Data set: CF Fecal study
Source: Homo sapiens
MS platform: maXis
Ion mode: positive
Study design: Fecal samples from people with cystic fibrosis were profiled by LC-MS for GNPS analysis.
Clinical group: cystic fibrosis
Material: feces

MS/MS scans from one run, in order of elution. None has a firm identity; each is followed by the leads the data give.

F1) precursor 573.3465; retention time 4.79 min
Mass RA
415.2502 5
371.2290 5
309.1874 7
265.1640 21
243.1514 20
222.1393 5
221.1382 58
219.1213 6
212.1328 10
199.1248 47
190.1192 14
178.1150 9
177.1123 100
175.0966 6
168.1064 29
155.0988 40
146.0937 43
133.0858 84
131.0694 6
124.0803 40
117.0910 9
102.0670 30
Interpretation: Best ion formula, uncertain: C26H53O13+. This ion alone may not settle the call.
Peaks: 371.2290 = C16H35O9+ | 265.1640 = C12H25O6+ | 221.1382 = C10H21O5+ | 219.1213 = C10H19O5+ | 177.1123 = C8H17O4+ | 175.0966 = C8H15O4+ | 133.0858 = C6H13O3+ | 131.0694 = C6H11O3+ | 117.0910 = C6H13O2+

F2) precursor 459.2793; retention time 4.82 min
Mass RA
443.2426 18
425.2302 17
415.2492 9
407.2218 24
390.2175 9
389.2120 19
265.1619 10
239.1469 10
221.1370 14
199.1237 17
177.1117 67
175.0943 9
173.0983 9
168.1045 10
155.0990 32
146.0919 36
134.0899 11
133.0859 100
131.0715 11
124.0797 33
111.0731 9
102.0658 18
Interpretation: The ion is C20H43O11+. May be an in-source fragment. Some main peaks are unassigned, so the spectrum may be mixed.

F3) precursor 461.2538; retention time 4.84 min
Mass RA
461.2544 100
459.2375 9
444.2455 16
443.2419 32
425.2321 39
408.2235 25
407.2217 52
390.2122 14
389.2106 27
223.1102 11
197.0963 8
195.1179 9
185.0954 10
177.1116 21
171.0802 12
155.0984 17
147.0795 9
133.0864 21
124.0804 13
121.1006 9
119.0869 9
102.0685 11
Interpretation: Best ion formula, uncertain: C26H37O7+.
Peaks: 461.2544 = C26H37O7+ precursor | 443.2419 = C26H35O6+ (loss of H2O) | 425.2321 = C26H33O5+ (loss of 2 H2O) | 407.2217 = C26H31O4+ (loss of 3 H2O) | 389.2106 = C26H29O3+ (loss of H8O4) | 223.1102 = C16H15O+ | 197.0963 = C14H13O+ | 185.0954 = C13H13O+ | 171.0802 = C12H11O+ | 147.0795 = C10H11O+ | 121.1006 = C9H13+
